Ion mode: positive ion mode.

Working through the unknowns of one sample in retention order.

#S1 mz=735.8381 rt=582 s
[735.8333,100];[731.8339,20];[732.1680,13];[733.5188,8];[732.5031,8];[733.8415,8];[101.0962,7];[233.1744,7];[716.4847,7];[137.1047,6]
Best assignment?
Fragments with one fitting formula: 101.0962 C6H13O+. No confident formula. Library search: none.

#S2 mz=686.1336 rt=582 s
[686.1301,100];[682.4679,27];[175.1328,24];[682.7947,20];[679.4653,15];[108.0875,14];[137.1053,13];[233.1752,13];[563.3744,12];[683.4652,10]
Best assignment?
No confident formula. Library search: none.

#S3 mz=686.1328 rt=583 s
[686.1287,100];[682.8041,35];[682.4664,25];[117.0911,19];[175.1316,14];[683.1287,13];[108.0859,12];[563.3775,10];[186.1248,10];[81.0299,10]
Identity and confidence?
Fragments with one fitting formula: 117.0911 C6H13O2+. No confident formula. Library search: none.

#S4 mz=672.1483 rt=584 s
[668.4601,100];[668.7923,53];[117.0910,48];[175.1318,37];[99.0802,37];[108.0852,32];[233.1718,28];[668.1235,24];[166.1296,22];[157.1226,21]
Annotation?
Fragments with one fitting formula: 157.1226 C9H17O2+, 117.0910 C6H13O2+, 99.0802 C6H11O+. No confident formula. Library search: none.

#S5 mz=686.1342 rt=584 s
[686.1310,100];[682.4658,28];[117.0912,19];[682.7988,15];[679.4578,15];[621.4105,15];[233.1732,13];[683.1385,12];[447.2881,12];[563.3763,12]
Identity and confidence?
Fragments with one fitting formula: 117.0912 C6H13O2+. No confident formula. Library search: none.

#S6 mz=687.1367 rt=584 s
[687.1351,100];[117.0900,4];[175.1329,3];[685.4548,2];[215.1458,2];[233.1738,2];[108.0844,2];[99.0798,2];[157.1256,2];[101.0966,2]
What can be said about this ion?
Fragments with one fitting formula: 101.0966 C6H13O+. No confident formula. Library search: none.

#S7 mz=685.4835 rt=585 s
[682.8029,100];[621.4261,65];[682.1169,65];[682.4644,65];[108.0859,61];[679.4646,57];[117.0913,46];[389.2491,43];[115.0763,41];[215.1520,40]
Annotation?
Fragments with one fitting formula: 117.0913 C6H13O2+. No confident formula. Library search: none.

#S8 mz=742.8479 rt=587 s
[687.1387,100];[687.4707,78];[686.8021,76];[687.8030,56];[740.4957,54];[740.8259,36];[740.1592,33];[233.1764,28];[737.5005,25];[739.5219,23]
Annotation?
No confident formula. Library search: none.

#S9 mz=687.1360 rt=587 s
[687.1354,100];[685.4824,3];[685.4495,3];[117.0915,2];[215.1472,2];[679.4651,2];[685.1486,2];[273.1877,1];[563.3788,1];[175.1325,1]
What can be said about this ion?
Fragments with one fitting formula: 117.0915 C6H13O2+. No confident formula. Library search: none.

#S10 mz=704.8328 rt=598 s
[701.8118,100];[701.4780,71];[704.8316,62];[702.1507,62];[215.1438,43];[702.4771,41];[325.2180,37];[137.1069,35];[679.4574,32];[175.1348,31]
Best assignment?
Fragments with one fitting formula: 137.1069 C8H13N2+. No confident formula. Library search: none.

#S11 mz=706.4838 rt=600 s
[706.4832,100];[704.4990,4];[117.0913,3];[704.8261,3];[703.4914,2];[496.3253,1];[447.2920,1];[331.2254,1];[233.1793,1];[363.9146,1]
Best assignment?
Fragments with one fitting formula: 117.0913 C6H13O2+. No confident formula. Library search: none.

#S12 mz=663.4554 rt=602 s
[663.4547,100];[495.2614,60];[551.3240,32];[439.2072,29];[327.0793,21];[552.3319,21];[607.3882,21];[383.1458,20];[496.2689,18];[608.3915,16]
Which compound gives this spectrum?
Ion formula C42H64O4P+; adduct and structure open. This scan alone may not settle the call.

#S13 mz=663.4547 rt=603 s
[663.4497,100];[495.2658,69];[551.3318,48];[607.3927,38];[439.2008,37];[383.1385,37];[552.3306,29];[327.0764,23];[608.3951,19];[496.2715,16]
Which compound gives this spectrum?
Ion formula C42H64O4P+; adduct and structure open. This scan alone may not settle the call.

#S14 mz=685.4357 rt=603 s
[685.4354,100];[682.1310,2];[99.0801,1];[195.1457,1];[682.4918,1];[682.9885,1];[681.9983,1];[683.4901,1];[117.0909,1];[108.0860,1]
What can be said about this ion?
Ion formula C42H63NaO4P+; adduct and structure open. Another ion of the same compound would help confirm this.

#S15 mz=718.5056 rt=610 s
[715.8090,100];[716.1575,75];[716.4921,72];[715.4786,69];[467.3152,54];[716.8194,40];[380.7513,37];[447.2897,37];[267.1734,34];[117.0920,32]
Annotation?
No confident formula. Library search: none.

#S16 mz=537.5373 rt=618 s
[282.2799,100] "C18H36NO+";[537.5338,45] "C34H69N2O2+ (precursor)";[281.2978,31];[283.2821,19];[300.3033,11];[203.0531,9];[299.3017,9];[277.1316,8];[410.2296,8];[337.7863,6]
Identity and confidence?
Likely formula C34H68N2O2 ([M+H]+, ion C34H69N2O2+). This scan alone may not settle the call.
Structure candidates for C34H68N2O2 [M+H]+, most likely first: N-[2-(hexadecanoylamino)ethyl]hexadecanamide, CCCCCCCCCCCCCCCC(=O)NCCNC(=O)CCCCCCCCCCCCCCC: 32% | 2-hexyl-N-[2-(2-hexyldecanoylamino)ethyl]decanamide, CCCCCCCCC(CCCCCC)C(=O)NCCNC(=O)C(CCCCCC)CCCCCCCC: 4% | none of these: 64%

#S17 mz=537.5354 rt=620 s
[282.2798,100] "C18H36NO+";[537.5381,74] "C34H69N2O2+ (precursor)";[281.2951,26] "C18H37N2+";[283.2873,23];[299.3089,22];[489.8061,8];[520.5291,7];[300.3059,7];[287.7975,7];[287.8957,7]
What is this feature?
Likely formula C34H68N2O2 ([M+H]+, ion C34H69N2O2+). This scan alone may not settle the call.
Structure candidates for C34H68N2O2 [M+H]+, most likely first: N-[2-(hexadecanoylamino)ethyl]hexadecanamide, CCCCCCCCCCCCCCCC(=O)NCCNC(=O)CCCCCCCCCCCCCCC: 32% | 2-hexyl-N-[2-(2-hexyldecanoylamino)ethyl]decanamide, CCCCCCCCC(CCCCCC)C(=O)NCCNC(=O)C(CCCCCC)CCCCCCCC: 4% | none of these: 64%

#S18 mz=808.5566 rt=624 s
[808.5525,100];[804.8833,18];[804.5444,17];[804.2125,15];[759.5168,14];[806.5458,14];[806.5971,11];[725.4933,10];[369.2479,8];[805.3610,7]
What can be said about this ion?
Ion formula probably C45H78NO11+.
